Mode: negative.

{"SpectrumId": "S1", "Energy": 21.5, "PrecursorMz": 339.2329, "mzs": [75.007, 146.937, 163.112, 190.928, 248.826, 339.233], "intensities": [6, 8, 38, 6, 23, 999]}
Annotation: Best ion formula, uncertain: C23H31O2-. Retention 6.7 min.

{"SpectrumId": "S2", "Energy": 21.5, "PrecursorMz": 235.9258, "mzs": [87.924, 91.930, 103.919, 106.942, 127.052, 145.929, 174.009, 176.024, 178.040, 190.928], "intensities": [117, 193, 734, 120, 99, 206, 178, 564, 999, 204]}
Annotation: Reads as inorganic or metal-containing ion. Retention 6.7 min.

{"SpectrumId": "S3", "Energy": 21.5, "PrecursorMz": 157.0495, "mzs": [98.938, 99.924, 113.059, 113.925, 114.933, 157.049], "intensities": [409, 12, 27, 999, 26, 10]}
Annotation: Reads as inorganic or metal-containing ion. The spectrum may be mixed. Retention 6.8 min.

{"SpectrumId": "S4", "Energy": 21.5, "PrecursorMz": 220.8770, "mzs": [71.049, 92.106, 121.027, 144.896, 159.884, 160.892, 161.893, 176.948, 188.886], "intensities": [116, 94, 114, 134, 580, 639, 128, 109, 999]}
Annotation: Reads as inorganic or metal-containing ion. Retention 6.8 min.

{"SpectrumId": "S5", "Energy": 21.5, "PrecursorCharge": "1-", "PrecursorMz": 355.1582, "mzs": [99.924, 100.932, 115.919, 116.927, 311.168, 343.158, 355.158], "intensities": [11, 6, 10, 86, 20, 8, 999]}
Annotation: Reads as iron adduct ion (FeC17H31O4-). Retention 6.8 min.

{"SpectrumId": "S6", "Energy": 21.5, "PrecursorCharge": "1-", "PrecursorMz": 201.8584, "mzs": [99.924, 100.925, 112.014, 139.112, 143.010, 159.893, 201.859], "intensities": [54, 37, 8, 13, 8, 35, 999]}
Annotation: Reads as inorganic or metal-containing ion. Retention 6.8 min.

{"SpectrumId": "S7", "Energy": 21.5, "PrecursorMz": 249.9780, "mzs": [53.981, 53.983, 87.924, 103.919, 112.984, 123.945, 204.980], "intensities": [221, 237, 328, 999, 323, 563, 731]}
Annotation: Reads as inorganic or metal-containing ion. A better scan would help confirm this. Retention 6.8 min.

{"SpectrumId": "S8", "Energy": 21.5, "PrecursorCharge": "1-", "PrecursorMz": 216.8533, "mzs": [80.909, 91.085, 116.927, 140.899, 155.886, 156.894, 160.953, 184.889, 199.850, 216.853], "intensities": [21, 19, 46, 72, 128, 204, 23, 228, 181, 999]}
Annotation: Reads as inorganic or metal-containing ion. Retention 6.8 min.

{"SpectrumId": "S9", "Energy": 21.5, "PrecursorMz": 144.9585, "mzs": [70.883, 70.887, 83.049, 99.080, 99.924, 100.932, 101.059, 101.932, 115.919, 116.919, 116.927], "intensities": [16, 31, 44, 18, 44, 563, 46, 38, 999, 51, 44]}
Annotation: Reads as inorganic or metal-containing ion. The spectrum may be mixed. Retention 6.8 min.

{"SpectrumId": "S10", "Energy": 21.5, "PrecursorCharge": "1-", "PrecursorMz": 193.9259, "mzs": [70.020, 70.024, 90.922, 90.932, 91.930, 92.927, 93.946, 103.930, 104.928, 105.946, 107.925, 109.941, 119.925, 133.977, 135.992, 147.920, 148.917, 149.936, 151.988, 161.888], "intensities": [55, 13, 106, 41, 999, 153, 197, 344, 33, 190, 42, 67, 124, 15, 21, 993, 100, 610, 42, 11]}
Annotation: Reads as inorganic or metal-containing ion. Retention 6.8 min.

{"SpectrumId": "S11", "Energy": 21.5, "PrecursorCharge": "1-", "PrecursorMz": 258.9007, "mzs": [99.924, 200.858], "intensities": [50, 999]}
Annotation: Reads as inorganic or metal-containing ion. A better scan would help confirm this. Retention 6.8 min.

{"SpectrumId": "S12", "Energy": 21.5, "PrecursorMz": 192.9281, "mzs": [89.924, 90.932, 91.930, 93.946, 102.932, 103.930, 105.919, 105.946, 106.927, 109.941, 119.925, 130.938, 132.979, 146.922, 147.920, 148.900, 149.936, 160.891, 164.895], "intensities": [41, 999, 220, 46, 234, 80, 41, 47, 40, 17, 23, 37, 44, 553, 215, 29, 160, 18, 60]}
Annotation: Reads as inorganic or metal-containing ion. Retention 6.8 min.

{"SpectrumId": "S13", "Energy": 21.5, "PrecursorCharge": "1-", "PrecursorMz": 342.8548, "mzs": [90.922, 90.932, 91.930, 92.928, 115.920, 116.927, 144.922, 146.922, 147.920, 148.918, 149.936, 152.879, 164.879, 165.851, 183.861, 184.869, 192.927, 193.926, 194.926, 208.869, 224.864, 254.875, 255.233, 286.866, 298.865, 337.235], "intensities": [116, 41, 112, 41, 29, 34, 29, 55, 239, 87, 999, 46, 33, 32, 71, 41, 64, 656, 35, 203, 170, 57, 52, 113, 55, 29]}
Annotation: Reads as inorganic or metal-containing ion. Retention 6.8 min.

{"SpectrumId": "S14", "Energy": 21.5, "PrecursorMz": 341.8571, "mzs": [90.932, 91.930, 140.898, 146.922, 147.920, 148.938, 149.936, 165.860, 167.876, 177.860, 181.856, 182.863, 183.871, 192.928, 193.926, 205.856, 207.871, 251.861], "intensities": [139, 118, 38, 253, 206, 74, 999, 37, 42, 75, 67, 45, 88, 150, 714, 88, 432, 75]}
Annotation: Reads as inorganic or metal-containing ion. Retention 6.8 min.

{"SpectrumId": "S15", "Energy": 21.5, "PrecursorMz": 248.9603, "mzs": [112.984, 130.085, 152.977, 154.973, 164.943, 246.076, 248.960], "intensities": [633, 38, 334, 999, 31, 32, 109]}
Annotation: Reads as inorganic or metal-containing ion. Retention 6.8 min.

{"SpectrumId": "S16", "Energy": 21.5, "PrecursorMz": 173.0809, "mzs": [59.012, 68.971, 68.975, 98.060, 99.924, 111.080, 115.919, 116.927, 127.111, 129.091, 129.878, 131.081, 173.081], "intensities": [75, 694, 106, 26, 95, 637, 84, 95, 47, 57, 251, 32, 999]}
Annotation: Reads as inorganic or metal-containing ion. A better scan would help confirm this. Retention 6.8 min.

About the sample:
Organism: Solanum lycopersicum
Mass spectrometer: Thermo Q Exactive Plus Orbitrap
This injection: material: roots; treatment: hypoxia (48 h waterlogging); strain: Moneymaker; method: C30 reversed phase, negative mode; extract: isopropanol/chloroform/methanol lipid extraction; chromatography: Reversed phase; Thermo Accucore C30 (150 x 2.1mm,2.6um)
Data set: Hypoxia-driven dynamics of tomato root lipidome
